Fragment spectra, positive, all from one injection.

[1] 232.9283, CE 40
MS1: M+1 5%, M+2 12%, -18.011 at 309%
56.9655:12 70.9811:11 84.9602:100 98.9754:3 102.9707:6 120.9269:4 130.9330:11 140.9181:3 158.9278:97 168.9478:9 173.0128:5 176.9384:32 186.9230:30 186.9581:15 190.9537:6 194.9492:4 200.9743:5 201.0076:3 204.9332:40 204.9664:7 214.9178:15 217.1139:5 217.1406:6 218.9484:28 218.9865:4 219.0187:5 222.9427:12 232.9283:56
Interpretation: Reads as inorganic or metal-containing ion. Retention 11.9 min.

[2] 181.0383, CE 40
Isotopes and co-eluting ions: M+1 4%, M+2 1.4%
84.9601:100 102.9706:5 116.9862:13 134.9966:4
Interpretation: Reads as inorganic or metal-containing ion. Retention 11.8 min.

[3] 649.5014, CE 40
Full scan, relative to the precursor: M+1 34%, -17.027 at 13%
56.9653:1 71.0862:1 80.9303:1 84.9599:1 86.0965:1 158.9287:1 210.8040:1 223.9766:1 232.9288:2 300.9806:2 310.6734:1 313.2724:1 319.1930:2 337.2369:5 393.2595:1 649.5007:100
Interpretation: Small ions: 86.0965 C5H12N+, 71.0862 C5H11+. Often a marker: 86.0965 (leucine or isoleucine immonium); isomers are possible. Retention 11.8 min.

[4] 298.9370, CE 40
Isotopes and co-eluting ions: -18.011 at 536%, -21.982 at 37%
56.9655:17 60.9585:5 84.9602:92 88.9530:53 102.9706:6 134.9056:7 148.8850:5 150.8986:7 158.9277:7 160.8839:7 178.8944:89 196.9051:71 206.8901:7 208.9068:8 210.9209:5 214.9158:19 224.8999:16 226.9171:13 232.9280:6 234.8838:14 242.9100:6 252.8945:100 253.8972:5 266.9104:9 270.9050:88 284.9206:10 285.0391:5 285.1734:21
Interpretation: Reads as inorganic or metal-containing ion. Retention 11.8 min.

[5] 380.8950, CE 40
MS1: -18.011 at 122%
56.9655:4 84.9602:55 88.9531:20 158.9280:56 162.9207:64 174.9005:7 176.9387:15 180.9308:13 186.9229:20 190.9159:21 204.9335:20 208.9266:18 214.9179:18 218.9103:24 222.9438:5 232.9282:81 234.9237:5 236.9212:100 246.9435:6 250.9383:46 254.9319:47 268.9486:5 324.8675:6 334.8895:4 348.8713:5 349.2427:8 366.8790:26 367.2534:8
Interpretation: Reads as inorganic or metal-containing ion. Retention 11.8 min.

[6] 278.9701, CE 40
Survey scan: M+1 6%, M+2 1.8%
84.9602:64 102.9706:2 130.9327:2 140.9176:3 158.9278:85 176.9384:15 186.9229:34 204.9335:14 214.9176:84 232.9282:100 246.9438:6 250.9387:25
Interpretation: Reads as inorganic or metal-containing ion. Retention 11.9 min.

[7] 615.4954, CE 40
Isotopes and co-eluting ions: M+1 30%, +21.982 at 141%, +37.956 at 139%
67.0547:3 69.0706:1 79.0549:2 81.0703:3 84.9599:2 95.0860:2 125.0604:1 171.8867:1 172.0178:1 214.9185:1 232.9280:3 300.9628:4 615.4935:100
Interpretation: Small ions: 125.0604 C7H9O2+, 95.0860 C7H11+, 81.0703 C6H9+, 79.0549 C6H7+, 69.0706 C5H9+, 67.0547 C5H7+. Retention 11.9 min.

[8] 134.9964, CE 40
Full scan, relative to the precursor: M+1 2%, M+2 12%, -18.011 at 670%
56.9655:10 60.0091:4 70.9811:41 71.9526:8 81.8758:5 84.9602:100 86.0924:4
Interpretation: Reads as inorganic or metal-containing ion. Retention 11.9 min.

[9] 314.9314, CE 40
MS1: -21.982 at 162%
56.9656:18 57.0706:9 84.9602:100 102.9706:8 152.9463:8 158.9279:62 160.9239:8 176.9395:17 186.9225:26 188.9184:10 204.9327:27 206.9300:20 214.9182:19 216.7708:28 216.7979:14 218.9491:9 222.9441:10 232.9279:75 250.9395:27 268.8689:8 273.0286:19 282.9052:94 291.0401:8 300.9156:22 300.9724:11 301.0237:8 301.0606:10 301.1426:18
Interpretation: Reads as inorganic or metal-containing ion. Retention 11.8 min.

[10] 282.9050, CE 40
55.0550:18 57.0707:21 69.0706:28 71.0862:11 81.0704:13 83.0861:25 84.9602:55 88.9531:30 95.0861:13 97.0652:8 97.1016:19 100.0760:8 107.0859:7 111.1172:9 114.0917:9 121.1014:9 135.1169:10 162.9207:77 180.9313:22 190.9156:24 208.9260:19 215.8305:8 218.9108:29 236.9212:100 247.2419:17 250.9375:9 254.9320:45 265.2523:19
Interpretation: Small ions: 81.0704 C6H9+, 71.0862 C5H11+, 69.0706 C5H9+, 57.0707 C4H9+, 55.0550 C4H7+. The spectrum may be mixed. Retention 11.9 min.

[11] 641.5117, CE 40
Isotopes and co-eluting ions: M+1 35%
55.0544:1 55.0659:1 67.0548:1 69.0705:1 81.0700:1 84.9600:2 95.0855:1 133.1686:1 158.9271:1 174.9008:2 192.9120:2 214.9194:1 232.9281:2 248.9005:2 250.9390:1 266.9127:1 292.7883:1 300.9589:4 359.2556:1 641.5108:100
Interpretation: Reads as inorganic or metal-containing ion. Retention 11.8 min.

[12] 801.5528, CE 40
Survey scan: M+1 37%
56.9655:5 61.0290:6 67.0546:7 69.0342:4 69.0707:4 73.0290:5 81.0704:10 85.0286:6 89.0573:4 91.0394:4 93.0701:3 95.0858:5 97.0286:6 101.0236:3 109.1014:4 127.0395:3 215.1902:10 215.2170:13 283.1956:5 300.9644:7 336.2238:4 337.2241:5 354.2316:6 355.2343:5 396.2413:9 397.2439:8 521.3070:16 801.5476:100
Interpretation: Small ions: 127.0395 C6H7O3+, 109.1014 C8H13+, 101.0236 C4H5O3+, 97.0286 C5H5O2+, 95.0858 C7H11+, 93.0701 C7H9+, 91.0394 C3H7O3+, 85.0286 C4H5O2+, 81.0704 C6H9+, 73.0290 C3H5O2+, 69.0707 C5H9+, 69.0342 C4H5O+, 67.0546 C5H7+, 61.0290 C2H5O2+. Retention 11.9 min.

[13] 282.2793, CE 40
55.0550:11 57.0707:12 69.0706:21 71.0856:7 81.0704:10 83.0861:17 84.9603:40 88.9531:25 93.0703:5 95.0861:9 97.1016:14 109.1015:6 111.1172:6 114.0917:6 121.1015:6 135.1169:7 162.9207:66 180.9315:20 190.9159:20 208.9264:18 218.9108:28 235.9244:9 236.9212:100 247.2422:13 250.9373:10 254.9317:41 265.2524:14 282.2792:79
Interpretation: Best ion formula, uncertain: C18H36NO+. Some main peaks are unassigned, so the spectrum may be mixed. The spectrum may be mixed. Retention 11.8 min.

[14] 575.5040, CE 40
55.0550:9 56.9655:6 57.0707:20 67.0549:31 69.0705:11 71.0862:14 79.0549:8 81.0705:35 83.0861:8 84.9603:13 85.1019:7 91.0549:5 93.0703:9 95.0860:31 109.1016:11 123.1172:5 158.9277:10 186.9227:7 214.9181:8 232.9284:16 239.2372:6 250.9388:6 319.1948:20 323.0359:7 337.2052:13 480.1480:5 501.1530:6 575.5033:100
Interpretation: Best ion formula, uncertain: C37H67O4+. The spectrum may be mixed. Retention 11.8 min.
Peak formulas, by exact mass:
- 55.0550 = C4H7+
- 57.0707 = C4H9+
- 67.0549 = C5H7+
- 69.0705 = C5H9+
- 71.0862 = C5H11+
- 79.0549 = C6H7+
- 81.0705 = C6H9+
- 83.0861 = C6H11+
- 85.1019 = C6H13+
- 91.0549 = C7H7+
- 93.0703 = C7H9+
- 95.0860 = C7H11+
- 109.1016 = C8H13+
- 123.1172 = C9H15+
- 239.2372 = C16H31O+
- 575.5033 = precursor

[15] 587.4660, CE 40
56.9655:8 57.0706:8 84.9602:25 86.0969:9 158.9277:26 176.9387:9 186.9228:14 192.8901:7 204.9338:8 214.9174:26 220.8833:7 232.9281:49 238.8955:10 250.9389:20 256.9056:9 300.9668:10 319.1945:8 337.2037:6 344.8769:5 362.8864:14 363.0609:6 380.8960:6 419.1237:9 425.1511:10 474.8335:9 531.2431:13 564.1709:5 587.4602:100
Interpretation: Small ions: 86.0969 C5H12N+, 57.0706 C4H9+. Often a marker: 86.0969 (leucine or isoleucine immonium); isomers are possible. The spectrum may be mixed. Retention 11.8 min.

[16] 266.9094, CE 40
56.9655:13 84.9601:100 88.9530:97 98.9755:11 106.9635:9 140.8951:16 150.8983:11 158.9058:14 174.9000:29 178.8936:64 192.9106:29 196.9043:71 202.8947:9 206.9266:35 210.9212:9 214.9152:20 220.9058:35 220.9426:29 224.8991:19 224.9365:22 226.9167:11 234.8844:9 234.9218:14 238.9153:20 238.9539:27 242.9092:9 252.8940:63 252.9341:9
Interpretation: Reads as inorganic or metal-containing ion. The spectrum may be mixed. Retention 11.9 min.

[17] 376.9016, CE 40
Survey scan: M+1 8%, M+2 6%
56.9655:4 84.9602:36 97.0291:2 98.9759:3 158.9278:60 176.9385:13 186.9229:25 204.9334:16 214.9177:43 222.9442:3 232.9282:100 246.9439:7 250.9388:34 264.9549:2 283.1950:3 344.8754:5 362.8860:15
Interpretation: Reads as inorganic or metal-containing ion. Retention 11.9 min.

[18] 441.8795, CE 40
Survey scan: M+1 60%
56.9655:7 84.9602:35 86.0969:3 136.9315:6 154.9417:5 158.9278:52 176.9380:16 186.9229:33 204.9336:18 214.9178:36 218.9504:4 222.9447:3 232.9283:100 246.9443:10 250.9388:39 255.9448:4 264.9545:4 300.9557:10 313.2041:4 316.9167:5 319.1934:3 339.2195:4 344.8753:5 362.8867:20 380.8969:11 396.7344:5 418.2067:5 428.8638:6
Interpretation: Reads as inorganic or metal-containing ion. Retention 11.8 min.

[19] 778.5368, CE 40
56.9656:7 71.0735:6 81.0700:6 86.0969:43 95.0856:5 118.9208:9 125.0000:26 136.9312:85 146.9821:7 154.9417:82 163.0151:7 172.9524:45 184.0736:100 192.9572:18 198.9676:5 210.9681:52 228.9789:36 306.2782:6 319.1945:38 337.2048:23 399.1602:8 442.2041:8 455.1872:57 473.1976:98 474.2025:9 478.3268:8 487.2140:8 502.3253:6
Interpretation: Best ion formula, uncertain: C44H77NO8P+. A better scan would help confirm this. The spectrum may be mixed. Retention 11.8 min.

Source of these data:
Organism: Triticum aestivum
Mass spectrometer: Thermo Q Exactive HF-X Orbitrap
Method: positive polarity, C18
Material: grain
Extract: 80% methanol
Strain: Zhoumai 22
This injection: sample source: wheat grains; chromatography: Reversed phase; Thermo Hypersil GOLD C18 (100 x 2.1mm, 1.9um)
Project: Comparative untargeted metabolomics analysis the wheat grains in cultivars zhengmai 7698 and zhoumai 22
